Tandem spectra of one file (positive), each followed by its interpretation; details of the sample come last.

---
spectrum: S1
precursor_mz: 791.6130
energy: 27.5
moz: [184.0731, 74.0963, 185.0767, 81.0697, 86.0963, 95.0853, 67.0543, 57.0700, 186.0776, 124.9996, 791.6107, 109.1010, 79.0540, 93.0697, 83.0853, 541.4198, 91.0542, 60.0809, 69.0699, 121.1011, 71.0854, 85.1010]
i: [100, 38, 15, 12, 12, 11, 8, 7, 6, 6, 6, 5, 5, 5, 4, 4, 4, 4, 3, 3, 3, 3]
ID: Fragments with one fitting formula: 109.1010 C8H13+, 95.0853 C7H11+, 93.0697 C7H9+, 86.0963 C5H12N+, 81.0697 C6H9+, 79.0540 C6H7+, 74.0963 C4H12N+, 67.0543 C5H7+, 57.0700 C4H9+. Formula: undetermined. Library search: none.

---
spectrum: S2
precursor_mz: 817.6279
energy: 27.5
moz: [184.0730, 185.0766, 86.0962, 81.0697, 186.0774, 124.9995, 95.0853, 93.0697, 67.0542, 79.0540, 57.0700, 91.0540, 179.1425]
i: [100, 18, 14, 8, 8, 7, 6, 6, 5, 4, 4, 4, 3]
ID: Fragments with one fitting formula: 95.0853 C7H11+, 93.0697 C7H9+, 86.0962 C5H12N+, 81.0697 C6H9+, 67.0542 C5H7+. Formula: undetermined. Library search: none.

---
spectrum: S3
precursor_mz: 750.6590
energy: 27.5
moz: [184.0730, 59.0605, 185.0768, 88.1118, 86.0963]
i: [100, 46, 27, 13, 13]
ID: Fragments with one fitting formula: 88.1118 C5H14N+, 86.0963 C5H12N+, 59.0605 C2H7N2+. Formula: undetermined. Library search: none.

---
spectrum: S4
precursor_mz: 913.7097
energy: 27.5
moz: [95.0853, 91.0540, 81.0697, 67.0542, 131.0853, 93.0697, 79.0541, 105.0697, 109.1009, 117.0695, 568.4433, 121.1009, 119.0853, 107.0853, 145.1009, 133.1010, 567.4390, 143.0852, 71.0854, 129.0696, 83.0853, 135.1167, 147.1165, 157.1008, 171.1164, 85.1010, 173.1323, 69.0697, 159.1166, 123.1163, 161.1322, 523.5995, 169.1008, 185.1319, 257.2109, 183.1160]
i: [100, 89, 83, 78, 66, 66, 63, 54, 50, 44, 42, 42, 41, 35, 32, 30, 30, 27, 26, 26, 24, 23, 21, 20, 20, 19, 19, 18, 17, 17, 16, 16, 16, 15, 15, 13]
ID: Ion formula probably C59H94NO6+.

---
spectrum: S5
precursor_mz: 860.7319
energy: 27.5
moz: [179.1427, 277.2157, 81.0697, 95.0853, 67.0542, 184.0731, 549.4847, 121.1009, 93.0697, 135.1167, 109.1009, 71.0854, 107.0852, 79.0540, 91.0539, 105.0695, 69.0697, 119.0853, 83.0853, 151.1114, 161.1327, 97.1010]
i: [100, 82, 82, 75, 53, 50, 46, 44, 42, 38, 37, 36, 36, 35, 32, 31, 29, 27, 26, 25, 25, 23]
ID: Fragments with one fitting formula: 151.1114 C10H15O+, 135.1167 C10H15+, 121.1009 C9H13+, 119.0853 C9H11+, 109.1009 C8H13+, 107.0852 C8H11+, 105.0695 C8H9+, 97.1010 C7H13+, 95.0853 C7H11+, 93.0697 C7H9+, 91.0539 C7H7+, 83.0853 C6H11+, 81.0697 C6H9+, 79.0540 C6H7+, 71.0854 C5H11+, 69.0697 C5H9+, 67.0542 C5H7+. Often a marker: 91.0539 (benzyl or tropylium); isomers are possible. Formula: undetermined. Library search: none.

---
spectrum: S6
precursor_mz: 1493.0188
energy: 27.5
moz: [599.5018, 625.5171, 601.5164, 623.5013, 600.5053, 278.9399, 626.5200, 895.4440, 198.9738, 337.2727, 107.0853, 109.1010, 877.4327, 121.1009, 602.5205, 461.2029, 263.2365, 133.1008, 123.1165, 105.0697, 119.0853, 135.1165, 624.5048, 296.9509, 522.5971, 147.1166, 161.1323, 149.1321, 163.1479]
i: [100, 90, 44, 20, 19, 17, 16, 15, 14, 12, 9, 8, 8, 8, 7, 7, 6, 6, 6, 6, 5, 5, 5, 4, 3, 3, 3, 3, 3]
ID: Ion formula probably C83H148NO17P2+. Some main peaks are unassigned, so the spectrum may be mixed.

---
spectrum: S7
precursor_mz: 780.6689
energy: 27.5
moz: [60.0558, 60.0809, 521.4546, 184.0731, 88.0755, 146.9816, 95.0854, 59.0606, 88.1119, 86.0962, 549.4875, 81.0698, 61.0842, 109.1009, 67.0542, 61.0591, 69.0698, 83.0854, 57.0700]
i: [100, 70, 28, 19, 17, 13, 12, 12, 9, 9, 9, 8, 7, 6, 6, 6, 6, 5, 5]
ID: Fragments with one fitting formula: 109.1009 C8H13+, 95.0854 C7H11+, 88.1119 C5H14N+, 88.0755 C4H10NO+, 86.0962 C5H12N+, 83.0854 C6H11+, 81.0698 C6H9+, 69.0698 C5H9+, 67.0542 C5H7+, 60.0809 C3H10N+, 59.0606 C2H7N2+. Formula: undetermined. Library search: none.

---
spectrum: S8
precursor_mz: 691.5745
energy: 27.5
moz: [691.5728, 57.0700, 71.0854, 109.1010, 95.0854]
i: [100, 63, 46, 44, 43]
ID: Ion formula probably C41H78NaO6+.

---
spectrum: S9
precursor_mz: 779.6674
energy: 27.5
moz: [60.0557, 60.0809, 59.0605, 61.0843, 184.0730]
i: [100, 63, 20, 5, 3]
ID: Fragments with one fitting formula: 60.0809 C3H10N+, 59.0605 C2H7N2+. Formula: undetermined. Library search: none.

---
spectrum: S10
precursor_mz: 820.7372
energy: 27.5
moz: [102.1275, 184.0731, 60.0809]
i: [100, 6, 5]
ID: Ion formula probably C51H98NO6+. Confidence 0.71.

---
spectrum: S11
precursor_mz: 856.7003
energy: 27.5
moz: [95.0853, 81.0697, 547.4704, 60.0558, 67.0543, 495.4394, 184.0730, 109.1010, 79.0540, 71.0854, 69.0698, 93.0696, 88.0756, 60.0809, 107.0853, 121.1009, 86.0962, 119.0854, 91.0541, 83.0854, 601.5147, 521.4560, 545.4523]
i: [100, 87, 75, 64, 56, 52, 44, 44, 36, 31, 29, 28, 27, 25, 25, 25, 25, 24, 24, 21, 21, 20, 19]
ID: Fragments with one fitting formula: 121.1009 C9H13+, 119.0854 C9H11+, 109.1010 C8H13+, 107.0853 C8H11+, 95.0853 C7H11+, 93.0696 C7H9+, 91.0541 C7H7+, 88.0756 C4H10NO+, 86.0962 C5H12N+, 83.0854 C6H11+, 81.0697 C6H9+, 79.0540 C6H7+, 71.0854 C5H11+, 69.0698 C5H9+, 67.0543 C5H7+, 60.0809 C3H10N+. Often a marker: 91.0541 (benzyl or tropylium); isomers are possible. Formula: undetermined. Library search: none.

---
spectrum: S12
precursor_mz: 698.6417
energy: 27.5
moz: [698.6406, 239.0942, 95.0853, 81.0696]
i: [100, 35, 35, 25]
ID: Ion formula C44H85NNaO3+; adduct and structure open. This ion alone may not settle the call. Confidence 0.98.
Peak formulas, by exact mass: m/z 81.0696 C6H9+ | m/z 95.0853 C7H11+ | m/z 698.6406 precursor

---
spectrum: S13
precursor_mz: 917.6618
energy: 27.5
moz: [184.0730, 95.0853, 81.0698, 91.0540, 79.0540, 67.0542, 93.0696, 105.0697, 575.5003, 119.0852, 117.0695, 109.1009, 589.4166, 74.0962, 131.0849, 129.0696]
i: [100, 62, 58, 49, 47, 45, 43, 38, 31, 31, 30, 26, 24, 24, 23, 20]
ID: Fragments with one fitting formula: 131.0849 C10H11+, 129.0696 C10H9+, 119.0852 C9H11+, 117.0695 C9H9+, 109.1009 C8H13+, 105.0697 C8H9+, 95.0853 C7H11+, 93.0696 C7H9+, 91.0540 C7H7+, 81.0698 C6H9+, 79.0540 C6H7+, 74.0962 C4H12N+, 67.0542 C5H7+. Often a marker: 91.0540 (benzyl or tropylium); isomers are possible. Formula: undetermined. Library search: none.

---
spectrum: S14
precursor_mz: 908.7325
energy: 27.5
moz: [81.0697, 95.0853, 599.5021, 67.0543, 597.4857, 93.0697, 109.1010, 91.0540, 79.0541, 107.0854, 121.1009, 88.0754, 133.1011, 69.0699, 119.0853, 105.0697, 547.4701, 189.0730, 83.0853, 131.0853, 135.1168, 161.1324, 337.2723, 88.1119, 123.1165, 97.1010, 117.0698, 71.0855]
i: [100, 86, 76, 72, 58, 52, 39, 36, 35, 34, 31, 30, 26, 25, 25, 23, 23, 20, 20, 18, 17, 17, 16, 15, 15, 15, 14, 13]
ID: Ion formula probably C55H99NNaO7+. This ion alone may not settle the call. Confidence 0.62.
Peak formulas, by exact mass: m/z 67.0543 C5H7+ | m/z 69.0699 C5H9+ | m/z 71.0855 C5H11+ | m/z 79.0541 C6H7+ | m/z 81.0697 C6H9+ | m/z 83.0853 C6H11+ | m/z 88.0754 C4H10NO+ | m/z 88.1119 C5H14N+ | m/z 91.0540 C7H7+ | m/z 93.0697 C7H9+ | m/z 95.0853 C7H11+ | m/z 97.1010 C7H13+ | m/z 105.0697 C8H9+ | m/z 107.0854 C8H11+ | m/z 109.1010 C8H13+ | m/z 117.0698 C9H9+ | m/z 119.0853 C9H11+ | m/z 121.1009 C9H13+ | m/z 123.1165 C9H15+ | m/z 131.0853 C10H11+ | m/z 133.1011 C10H13+ | m/z 135.1168 C10H15+ | m/z 161.1324 C12H17+ | m/z 189.0730 C6H14NaO5+ | m/z 337.2723 C21H37O3+ | m/z 599.5021 C39H67O4+

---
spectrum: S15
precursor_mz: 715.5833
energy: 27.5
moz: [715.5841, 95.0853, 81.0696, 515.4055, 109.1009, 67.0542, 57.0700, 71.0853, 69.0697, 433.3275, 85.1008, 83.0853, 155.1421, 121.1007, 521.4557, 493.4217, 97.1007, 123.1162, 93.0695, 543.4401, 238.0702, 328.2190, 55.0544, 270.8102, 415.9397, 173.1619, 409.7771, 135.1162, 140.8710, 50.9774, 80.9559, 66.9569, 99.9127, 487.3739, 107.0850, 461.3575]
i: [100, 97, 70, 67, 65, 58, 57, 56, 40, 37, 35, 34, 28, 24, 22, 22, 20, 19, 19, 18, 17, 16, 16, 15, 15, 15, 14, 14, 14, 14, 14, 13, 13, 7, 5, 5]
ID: C43H80NaO6+; most likely C43H80O6 as [M+Na]+. No structure assigned. Confidence 0.96.
Peak formulas, by exact mass: m/z 55.0544 C4H7+ | m/z 57.0700 C4H9+ | m/z 67.0542 C5H7+ | m/z 69.0697 C5H9+ | m/z 71.0853 C5H11+ | m/z 81.0696 C6H9+ | m/z 83.0853 C6H11+ | m/z 85.1008 C6H13+ | m/z 93.0695 C7H9+ | m/z 95.0853 C7H11+ | m/z 97.1007 C7H13+ | m/z 107.0850 C8H11+ | m/z 109.1009 C8H13+ | m/z 121.1007 C9H13+ | m/z 123.1162 C9H15+ | m/z 135.1162 C10H15+ | m/z 155.1421 C10H19O+ | m/z 433.3275 C25H46NaO4+ | m/z 487.3739 C29H52NaO4+ | m/z 493.4217 C29H58NaO4+ | m/z 515.4055 C31H56NaO4+ | m/z 521.4557 C33H61O4+ loss of C10H19NaO2 | m/z 715.5841 precursor

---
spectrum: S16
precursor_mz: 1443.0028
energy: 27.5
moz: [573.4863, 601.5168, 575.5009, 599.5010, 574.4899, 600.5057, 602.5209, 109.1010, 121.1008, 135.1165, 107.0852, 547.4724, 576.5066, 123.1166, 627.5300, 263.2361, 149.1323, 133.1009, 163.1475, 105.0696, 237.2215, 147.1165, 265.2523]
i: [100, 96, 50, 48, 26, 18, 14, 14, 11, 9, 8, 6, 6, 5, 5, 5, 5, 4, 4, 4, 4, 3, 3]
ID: Ion formula C79H146NO17P2+; adduct and structure open. Some main peaks are unassigned, so the spectrum may be mixed.
